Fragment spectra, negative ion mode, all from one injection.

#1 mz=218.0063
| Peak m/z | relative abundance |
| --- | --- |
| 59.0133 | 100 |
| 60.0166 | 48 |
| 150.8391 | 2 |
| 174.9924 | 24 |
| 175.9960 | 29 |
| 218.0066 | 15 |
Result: Losses from the precursor: C2H2O to 175.9960. Small ions: 59.0133 C2H3O2-. No confident formula. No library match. Eluted at 34.5 min.

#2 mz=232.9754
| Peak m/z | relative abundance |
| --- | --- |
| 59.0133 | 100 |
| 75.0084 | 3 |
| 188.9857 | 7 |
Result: Small ions: 59.0133 C2H3O2-. Tentative formulas, best first: C7H5O7S- (81% of fragment height). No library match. Eluted at 34.6 min.

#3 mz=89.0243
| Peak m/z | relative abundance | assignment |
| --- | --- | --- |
| 52.0345 | 2 |  |
| 59.0133 | 47 | C2H3O2- |
| 60.9926 | 21 | CHO3- |
| 87.0394 | 2 |  |
| 89.0243 | 100 | C3H5O3- (precursor) |
Result: Ion C3H5O3-, likely [M-H]- of C3H6O3; structure open. Eluted at 34.6 min.
Chance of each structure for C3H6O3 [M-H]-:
2-methyloxirane-2,3-diol, CC1(O)OC1O: 23%
oxetane-2,2-diol, OC1(O)CCO1: 9%
Methoxyacetic acid, COCC(=O)O: 9%
Glyceraldehyde, O=CC(O)CO: 7%
something else: 52%

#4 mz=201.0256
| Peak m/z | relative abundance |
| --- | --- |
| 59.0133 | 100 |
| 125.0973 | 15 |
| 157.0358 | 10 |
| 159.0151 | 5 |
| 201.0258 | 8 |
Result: Losses from the precursor: CO2 to 157.0358. Small ions: 59.0133 C2H3O2-. Tentative formulas, best first: C5H13O4S2- (49% of fragment height). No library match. Eluted at 34.6 min.

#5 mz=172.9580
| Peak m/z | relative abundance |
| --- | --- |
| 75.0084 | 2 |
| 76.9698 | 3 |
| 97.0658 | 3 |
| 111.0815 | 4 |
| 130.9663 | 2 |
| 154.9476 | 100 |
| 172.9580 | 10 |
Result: Reads as inorganic or metal-containing ion. Eluted at 34.7 min.

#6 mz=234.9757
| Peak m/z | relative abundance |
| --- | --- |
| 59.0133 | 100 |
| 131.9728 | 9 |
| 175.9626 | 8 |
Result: Small ions: 59.0133 C2H3O2-. Tentative formulas, best first: C6H4ClN2O6- (93% of fragment height). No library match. Eluted at 34.7 min.

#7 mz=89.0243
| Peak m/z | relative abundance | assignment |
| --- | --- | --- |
| 59.0133 | 63 | C2H3O2- |
| 60.9926 | 41 | CHO3- |
| 89.0243 | 100 | C3H5O3- (precursor) |
Result: Ion C3H5O3-, likely [M-H]- of C3H6O3; structure open. Eluted at 34.7 min.
Chance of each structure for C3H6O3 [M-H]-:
3-hydroxypropionic acid, O=C(O)CCO: 23%
Dihydroxyacetone, O=C(CO)CO: 6%
monoethyl carbonate, CCOC(=O)O: 5%
oxetane-2,2-diol, OC1(O)CCO1: 5%
something else: 61%

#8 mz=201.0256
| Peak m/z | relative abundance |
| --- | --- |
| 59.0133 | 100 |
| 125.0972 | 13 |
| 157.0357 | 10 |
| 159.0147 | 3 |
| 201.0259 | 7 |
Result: Losses from the precursor: CO2 to 157.0357. Tentative formulas, best first: C5H13O4S2- (51% of fragment height). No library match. Eluted at 34.8 min.

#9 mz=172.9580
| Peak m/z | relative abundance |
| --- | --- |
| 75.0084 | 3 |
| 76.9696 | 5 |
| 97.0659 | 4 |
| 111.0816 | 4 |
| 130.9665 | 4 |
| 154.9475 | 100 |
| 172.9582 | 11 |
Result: Reads as inorganic or metal-containing ion. Eluted at 34.8 min.

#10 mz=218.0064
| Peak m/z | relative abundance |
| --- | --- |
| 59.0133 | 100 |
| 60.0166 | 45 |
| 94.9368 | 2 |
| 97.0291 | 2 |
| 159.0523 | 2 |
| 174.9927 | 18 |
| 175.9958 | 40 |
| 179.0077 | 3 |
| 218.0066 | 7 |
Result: Losses from the precursor: C2H2O to 175.9958. Small ions: 59.0133 C2H3O2-. No confident formula. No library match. Eluted at 34.8 min.

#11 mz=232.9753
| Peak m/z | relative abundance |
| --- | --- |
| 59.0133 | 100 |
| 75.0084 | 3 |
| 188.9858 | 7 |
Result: Small ions: 59.0133 C2H3O2-. Tentative formulas, best first: C7H5O7S- (80% of fragment height). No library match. Eluted at 34.8 min.

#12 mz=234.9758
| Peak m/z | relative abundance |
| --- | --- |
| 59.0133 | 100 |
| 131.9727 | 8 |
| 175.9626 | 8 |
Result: Small ions: 59.0133 C2H3O2-. Tentative formulas, best first: C6H4ClN2O6- (94% of fragment height). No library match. Eluted at 34.9 min.

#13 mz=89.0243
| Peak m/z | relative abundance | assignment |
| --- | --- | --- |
| 59.0133 | 53 | C2H3O2- |
| 59.9185 | 2 |  |
| 60.9926 | 33 | CHO3- |
| 89.0243 | 100 | C3H5O3- (precursor) |
Result: Ion C3H5O3-, likely [M-H]- of C3H6O3; structure open. Eluted at 34.9 min.
Chance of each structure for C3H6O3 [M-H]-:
Methoxyacetic acid, COCC(=O)O: 27%
2-methyloxirane-2,3-diol, CC1(O)OC1O: 10%
oxetane-2,2-diol, OC1(O)CCO1: 8%
something else: 55%

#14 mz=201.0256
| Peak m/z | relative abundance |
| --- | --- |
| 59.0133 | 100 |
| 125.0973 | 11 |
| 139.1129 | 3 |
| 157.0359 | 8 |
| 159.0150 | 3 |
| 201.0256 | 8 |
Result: No confident formula. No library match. Eluted at 34.9 min.

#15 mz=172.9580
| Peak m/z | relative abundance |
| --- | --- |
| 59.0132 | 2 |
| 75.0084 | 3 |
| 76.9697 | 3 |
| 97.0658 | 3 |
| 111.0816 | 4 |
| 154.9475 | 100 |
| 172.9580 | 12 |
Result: Reads as inorganic or metal-containing ion. Eluted at 34.9 min.

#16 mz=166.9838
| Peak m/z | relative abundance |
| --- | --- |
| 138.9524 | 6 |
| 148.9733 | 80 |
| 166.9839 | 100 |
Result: Likely iron adduct ion: FeC3H11O2S-. This scan alone may not settle the call. Eluted at 34.9 min.

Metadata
Species: Mus musculus
Mass spectrometer: Thermo Exactive Plus Orbitrap
Study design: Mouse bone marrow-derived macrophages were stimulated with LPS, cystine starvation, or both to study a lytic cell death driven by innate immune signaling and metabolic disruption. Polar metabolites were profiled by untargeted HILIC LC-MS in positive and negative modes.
Time: 9 h
Treatment: LPS
Genotype: wild type
Material: bone marrow-derived macrophages
Method: HILIC, negative mode
Study: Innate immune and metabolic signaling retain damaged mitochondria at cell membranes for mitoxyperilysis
